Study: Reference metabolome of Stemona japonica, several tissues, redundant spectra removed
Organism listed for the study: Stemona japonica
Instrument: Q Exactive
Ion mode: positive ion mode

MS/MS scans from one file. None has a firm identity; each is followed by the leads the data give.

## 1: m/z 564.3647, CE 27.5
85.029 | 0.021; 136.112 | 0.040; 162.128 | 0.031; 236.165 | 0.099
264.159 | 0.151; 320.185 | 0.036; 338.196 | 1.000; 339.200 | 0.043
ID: Ranked ion formulas (unconfirmed): C30H50N3O7+ 0.75. If right, neutral C30H49N3O7, [M+H]+. If C30H50N3O7+: peaks explained: 338.196 C18H28NO5+, 264.159 C15H22NO3+, 236.165 C14H22NO2+, 136.112 C9H14N+.

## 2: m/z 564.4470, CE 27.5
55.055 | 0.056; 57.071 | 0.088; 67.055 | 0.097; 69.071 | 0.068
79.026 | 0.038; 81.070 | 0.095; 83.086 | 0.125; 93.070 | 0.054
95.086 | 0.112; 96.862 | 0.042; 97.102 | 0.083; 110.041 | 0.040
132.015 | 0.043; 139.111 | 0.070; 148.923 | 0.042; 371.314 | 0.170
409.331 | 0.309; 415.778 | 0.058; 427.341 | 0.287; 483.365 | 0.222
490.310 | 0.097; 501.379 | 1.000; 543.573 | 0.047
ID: Small ions: 139.111 C9H15O+, 93.070 C7H9+, 81.070 C6H9+. Ranked ion formulas (unconfirmed): C30H62NO8+ 0.17.

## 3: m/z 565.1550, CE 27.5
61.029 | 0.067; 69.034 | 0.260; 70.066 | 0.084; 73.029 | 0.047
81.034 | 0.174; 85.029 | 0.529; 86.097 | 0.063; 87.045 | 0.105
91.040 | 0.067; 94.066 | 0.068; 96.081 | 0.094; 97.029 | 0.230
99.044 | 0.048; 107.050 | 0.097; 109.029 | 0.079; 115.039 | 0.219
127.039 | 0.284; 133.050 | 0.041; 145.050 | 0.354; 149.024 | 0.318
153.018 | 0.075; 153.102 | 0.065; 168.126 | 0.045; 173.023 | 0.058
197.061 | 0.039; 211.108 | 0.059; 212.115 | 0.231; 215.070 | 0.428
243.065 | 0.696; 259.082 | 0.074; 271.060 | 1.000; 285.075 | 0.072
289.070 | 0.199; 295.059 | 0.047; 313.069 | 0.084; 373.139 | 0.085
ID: Likely formula C26H28O14 ([M+H]+, ion C26H29O14+). (p = 0.82).
Peaks: 289.070 = C15H13O6+; 285.075 = C16H13O5+; 271.060 = C15H11O5+; 259.082 = C11H15O7+; 243.065 = C14H11O4+; 215.070 = C13H11O3+; 153.018 = C7H5O4+; 149.024 = C8H5O3+; 145.050 = C6H9O4+; 133.050 = C5H9O4+; 127.039 = C6H7O3+; 115.039 = C5H7O3+; 109.029 = C6H5O2+; 107.050 = C7H7O+; 99.044 = C5H7O2+; 97.029 = C5H5O2+; 91.040 = C3H7O3+; 87.045 = C4H7O2+; 85.029 = C4H5O2+; 81.034 = C5H5O+; 73.029 = C3H5O2+; 69.034 = C4H5O+; 61.029 = C2H5O2+

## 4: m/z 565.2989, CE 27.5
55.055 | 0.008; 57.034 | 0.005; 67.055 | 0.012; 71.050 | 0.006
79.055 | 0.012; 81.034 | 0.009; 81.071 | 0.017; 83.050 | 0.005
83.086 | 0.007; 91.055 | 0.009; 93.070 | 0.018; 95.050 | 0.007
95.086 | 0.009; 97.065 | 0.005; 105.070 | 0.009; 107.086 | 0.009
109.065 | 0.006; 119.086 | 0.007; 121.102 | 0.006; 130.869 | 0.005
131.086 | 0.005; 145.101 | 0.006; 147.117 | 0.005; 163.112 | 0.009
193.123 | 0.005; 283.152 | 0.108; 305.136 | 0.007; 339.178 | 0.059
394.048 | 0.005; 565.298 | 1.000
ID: Possibly a dimer of the ion at 283.152. Small ions: 163.112 C11H15O+, 145.101 C11H13+, 119.086 C9H11+, 107.086 C8H11+, 105.070 C8H9+, 95.050 C6H7O+, 93.070 C7H9+, 91.055 C7H7+, 81.034 C5H5O+.

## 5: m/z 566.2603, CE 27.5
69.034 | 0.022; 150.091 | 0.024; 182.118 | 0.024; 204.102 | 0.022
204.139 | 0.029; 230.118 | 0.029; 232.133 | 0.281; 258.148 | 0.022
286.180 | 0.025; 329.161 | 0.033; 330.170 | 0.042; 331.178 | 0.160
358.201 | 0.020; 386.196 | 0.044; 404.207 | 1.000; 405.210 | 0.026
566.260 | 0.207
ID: Likely formula C28H39NO11 ([M+H]+, ion C28H40NO11+). (p = 0.84).
Peaks: 566.260 = precursor; 404.207 = C22H30NO6+; 386.196 = C22H28NO5+; 331.178 = C19H25NO4+•; 330.170 = C19H24NO4+; 232.133 = C14H18NO2+

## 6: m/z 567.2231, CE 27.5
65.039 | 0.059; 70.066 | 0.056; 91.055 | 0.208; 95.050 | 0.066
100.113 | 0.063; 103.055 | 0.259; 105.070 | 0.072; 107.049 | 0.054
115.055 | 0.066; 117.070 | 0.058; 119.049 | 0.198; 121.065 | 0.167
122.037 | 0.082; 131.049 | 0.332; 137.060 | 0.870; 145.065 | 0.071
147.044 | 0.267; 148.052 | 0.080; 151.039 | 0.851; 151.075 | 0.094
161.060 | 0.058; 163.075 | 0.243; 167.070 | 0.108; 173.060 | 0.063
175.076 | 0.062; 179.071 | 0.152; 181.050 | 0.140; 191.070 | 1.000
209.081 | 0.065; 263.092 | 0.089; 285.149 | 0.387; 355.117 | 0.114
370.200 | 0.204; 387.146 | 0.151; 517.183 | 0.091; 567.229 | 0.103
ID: Ranked ion formulas (unconfirmed): C31H35O10+ 0.83. If C31H35O10+: peaks explained: 355.117 C20H19O6+, 285.149 C18H21O3+, 263.092 C14H15O5+, 209.081 C11H13O4+, 191.070 C11H11O3+, 181.050 C9H9O4+, 179.071 C10H11O3+, 175.076 C11H11O2+, 173.060 C11H9O2+, 167.070 C9H11O3+, 163.075 C10H11O2+, 161.060 C10H9O2+, 151.075 C9H11O2+, 151.039 C8H7O3+, 147.044 C9H7O2+, 145.065 C10H9O+, 137.060 C8H9O2+, 131.049 C9H7O+, 121.065 C8H9O+, 119.049 C8H7O+, 117.070 C9H9+, 115.055 C9H7+, 107.049 C7H7O+, 105.070 C8H9+, 103.055 C8H7+, 95.050 C6H7O+, 91.055 C7H7+, 65.039 C5H5+.

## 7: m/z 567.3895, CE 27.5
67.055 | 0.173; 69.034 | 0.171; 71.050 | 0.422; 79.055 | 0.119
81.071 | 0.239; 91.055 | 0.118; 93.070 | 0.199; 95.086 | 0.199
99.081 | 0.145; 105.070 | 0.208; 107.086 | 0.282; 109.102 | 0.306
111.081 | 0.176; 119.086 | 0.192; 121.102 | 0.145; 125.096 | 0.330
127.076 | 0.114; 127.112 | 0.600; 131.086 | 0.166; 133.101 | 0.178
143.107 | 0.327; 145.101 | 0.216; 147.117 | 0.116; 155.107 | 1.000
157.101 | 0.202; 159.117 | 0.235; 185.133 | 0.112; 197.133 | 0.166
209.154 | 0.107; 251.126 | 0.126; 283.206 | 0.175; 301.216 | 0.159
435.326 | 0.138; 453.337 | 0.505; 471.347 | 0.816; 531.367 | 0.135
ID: Tentative composition C32H55O8+. (p = 0.84).
Peaks: 531.367 = C32H51O6+ loss of 2 H2O; 471.347 = C30H47O4+ loss of C2H8O4; 453.337 = C30H45O3+; 435.326 = C30H43O2+; 301.216 = C20H29O2+; 283.206 = C20H27O+; 209.154 = C13H21O2+; 197.133 = C15H17+; 185.133 = C14H17+; 159.117 = C12H15+; 157.101 = C12H13+; 155.107 = C9H15O2+; 147.117 = C11H15+; 145.101 = C11H13+; 143.107 = C8H15O2+; 133.101 = C10H13+; 131.086 = C10H11+; 127.112 = C8H15O+; 127.076 = C7H11O2+; 125.096 = C8H13O+; 121.102 = C9H13+; 119.086 = C9H11+; 111.081 = C7H11O+; 109.102 = C8H13+; 107.086 = C8H11+; 105.070 = C8H9+; 99.081 = C6H11O+; 95.086 = C7H11+; 93.070 = C7H9+; 91.055 = C7H7+; 81.071 = C6H9+; 79.055 = C6H7+; 71.050 = C4H7O+; 69.034 = C4H5O+; 67.055 = C5H7+

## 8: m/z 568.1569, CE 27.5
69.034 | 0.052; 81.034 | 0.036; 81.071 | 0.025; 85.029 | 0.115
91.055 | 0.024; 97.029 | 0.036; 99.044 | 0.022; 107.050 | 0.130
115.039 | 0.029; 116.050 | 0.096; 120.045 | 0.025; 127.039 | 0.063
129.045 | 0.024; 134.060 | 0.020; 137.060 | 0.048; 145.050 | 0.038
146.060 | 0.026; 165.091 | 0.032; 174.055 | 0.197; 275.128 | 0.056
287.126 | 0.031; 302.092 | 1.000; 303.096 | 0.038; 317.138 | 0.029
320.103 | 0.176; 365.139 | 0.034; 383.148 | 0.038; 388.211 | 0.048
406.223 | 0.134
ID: Small ions: 127.039 C6H7O3+, 116.050 C8H6N+, 107.050 C7H7O+.

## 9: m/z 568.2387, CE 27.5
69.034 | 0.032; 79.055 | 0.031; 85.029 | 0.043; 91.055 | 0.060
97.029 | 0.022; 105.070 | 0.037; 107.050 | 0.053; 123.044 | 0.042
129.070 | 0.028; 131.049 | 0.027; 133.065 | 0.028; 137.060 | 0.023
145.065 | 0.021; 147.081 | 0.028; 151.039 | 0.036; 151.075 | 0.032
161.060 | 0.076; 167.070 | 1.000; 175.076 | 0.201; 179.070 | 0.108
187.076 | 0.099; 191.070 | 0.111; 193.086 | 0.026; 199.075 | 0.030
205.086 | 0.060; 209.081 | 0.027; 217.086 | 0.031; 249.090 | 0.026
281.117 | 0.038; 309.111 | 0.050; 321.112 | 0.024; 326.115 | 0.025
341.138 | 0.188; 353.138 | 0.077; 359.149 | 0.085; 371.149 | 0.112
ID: Tentatively COc1cc(C2Oc3c(OC)cc(C=CCO)cc3C2COC2OC(CO)C(O)C(O)C2O)cc(OC)c1O or a related isomer (C27H34O12, [M+NH4]+). Likely class: 2-arylbenzofuran flavonoids. (p = 0.51).
Peaks: 371.149 = C21H23O6+; 359.149 = C20H23O6+; 341.138 = C20H21O5+; 309.111 = C19H17O4+; 205.086 = C12H13O3+; 191.070 = C11H11O3+; 187.076 = C12H11O2+; 179.070 = C10H11O3+; 175.076 = C11H11O2+; 167.070 = C9H11O3+; 161.060 = C10H9O2+; 123.044 = C7H7O2+; 107.050 = C7H7O+; 91.055 = C7H7+; 85.029 = C4H5O2+

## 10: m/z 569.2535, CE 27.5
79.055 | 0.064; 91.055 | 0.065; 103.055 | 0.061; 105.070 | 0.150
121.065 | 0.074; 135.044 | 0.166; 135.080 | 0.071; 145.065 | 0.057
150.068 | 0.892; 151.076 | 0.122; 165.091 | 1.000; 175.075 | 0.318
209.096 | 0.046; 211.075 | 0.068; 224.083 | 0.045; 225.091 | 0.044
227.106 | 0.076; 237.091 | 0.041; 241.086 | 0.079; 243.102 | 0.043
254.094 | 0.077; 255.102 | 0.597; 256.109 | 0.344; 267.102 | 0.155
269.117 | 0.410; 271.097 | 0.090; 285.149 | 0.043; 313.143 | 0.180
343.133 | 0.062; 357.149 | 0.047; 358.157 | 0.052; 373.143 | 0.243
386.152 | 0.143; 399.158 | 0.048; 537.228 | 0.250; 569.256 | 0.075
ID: Precursor loses CH4O to 537.228. Ranked ion formulas (unconfirmed): C35H37O7+ 0.78. If right, neutral C35H36O7, [M+H]+. If C35H37O7+: main product ions: 537.228 C34H33O6+, 373.143 C24H21O4+, 357.149 C24H21O3+, 343.133 C23H19O3+, 313.143 C19H21O4+, 285.149 C18H21O3+, 271.097 C16H15O4+, 269.117 C17H17O3+, 267.102 C17H15O3+, 255.102 C16H15O3+, 243.102 C15H15O3+, 241.086 C15H13O3+, 237.091 C16H13O2+, 227.106 C15H15O2+, 225.091 C15H13O2+, 211.075 C14H11O2+, 209.096 C15H13O+, 175.075 C11H11O2+, 165.091 C10H13O2+, 151.076 C9H11O2+, 145.065 C10H9O+, 135.080 C9H11O+, 135.044 C8H7O2+, 121.065 C8H9O+, 105.070 C8H9+, 103.055 C8H7+, 91.055 C7H7+, 79.055 C6H7+.

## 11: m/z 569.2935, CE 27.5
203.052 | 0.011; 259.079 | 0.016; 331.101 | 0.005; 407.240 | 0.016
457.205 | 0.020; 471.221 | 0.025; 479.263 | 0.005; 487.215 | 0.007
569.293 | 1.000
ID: Likely formula C27H46O11 ([M+Na]+, ion C27H46NaO11+). (p = 0.90).
Peaks: 569.293 = precursor; 487.215 = C21H36NaO11+ loss of C6H10; 471.221 = C21H36NaO10+ loss of C6H10O; 407.240 = C21H36NaO6+; 331.101 = C12H20NaO9+; 259.079 = C9H16NaO7+; 203.052 = C6H12NaO6+

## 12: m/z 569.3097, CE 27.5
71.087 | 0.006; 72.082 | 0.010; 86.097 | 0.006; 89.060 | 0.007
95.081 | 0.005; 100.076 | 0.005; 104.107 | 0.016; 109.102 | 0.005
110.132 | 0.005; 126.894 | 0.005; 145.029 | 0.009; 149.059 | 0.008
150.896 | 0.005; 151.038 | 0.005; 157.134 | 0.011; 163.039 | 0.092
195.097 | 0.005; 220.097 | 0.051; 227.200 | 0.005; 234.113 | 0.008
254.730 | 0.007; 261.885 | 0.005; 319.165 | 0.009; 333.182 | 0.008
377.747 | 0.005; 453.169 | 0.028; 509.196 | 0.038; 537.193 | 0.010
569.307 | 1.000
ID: Small ions: 157.134 C8H17N2O+, 104.107 C5H14NO+, 100.076 C5H10NO+, 89.060 C4H9O2+, 86.097 C5H12N+. Commonly read as 104.107 (choline), though other structures fit.

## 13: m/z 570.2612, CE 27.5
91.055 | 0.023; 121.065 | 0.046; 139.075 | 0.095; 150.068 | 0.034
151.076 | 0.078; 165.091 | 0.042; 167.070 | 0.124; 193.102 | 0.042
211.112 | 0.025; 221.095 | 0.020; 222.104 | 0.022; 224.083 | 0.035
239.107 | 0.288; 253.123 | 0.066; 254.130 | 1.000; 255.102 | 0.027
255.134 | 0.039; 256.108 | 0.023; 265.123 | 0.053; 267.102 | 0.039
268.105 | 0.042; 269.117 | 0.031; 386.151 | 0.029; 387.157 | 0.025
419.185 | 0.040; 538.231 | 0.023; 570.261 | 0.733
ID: Small ions: 167.070 C9H11O3+, 151.076 C9H11O2+.

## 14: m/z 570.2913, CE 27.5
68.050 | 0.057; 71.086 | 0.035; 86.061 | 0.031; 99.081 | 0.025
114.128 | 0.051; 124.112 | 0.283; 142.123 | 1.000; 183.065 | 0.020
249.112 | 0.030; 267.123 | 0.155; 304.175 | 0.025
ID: Small ions: 142.123 C8H16NO+, 124.112 C8H14N+, 114.128 C7H16N+. Ranked ion formulas (unconfirmed): C28H44NO11+ 0.79.

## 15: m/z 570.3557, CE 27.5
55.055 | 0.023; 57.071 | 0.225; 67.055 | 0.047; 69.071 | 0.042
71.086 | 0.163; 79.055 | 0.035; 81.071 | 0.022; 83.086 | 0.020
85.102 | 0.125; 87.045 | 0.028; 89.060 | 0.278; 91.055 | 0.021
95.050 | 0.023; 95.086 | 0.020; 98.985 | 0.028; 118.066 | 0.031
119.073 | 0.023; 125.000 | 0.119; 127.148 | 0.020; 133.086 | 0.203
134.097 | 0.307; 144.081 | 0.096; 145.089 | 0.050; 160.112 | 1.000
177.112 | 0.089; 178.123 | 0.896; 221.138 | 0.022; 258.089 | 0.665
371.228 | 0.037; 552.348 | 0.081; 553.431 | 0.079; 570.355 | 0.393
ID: Tentative composition C30H53NO7P+. (p = 0.56).
Peaks: 570.355 = precursor; 258.089 = C11H17NO4P+; 178.123 = C11H16NO+; 160.112 = C11H14N+; 144.081 = C10H10N+; 134.097 = C9H12N+; 125.000 = C2H6O4P+; 85.102 = C6H13+; 71.086 = C5H11+; 69.071 = C5H9+; 67.055 = C5H7+; 57.071 = C4H9+

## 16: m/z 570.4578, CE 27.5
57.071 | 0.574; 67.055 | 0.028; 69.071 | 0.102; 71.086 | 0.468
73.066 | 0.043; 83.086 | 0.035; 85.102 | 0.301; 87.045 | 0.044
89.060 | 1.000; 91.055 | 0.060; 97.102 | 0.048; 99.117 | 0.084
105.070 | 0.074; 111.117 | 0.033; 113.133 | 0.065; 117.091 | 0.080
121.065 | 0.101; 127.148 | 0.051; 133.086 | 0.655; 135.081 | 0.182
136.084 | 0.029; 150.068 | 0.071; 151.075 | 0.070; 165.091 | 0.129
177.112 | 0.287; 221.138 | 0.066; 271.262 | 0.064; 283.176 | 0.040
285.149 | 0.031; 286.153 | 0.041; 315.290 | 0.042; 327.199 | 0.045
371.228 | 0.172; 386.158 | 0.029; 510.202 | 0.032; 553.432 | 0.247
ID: Tentatively CCCCCCCCCCCCCOCCOCCOCCOCCOCCOCCOCCOCCO or a related isomer (C29H60O9, [M+NH4]+). (p = 0.52).
Chance of each structure for C29H60O9 [M+NH4]+: CCCCCCCCCCCCCOCCOCCOCCOCCOCCOCCOCCOCCO 0.41; CC(C)CCCCCCCCCCOCCOCCOCCOCCOCCOCCOCCOCCO 0.10; something else 0.49
Peaks: 553.432 = C29H61O9+ loss of NH3; 371.228 = C16H35O9+; 283.176 = C12H27O7+; 221.138 = C10H21O5+; 177.112 = C8H17O4+; 165.091 = C10H13O2+; 151.075 = C9H11O2+; 135.081 = C9H11O+; 133.086 = C6H13O3+; 127.148 = C9H19+; 121.065 = C8H9O+; 117.091 = C6H13O2+; 113.133 = C8H17+; 105.070 = C8H9+; 99.117 = C7H15+; 97.102 = C7H13+; 91.055 = C7H7+; 89.060 = C4H9O2+; 87.045 = C4H7O2+; 85.102 = C6H13+; 73.066 = C4H9O+; 71.086 = C5H11+; 69.071 = C5H9+; 57.071 = C4H9+
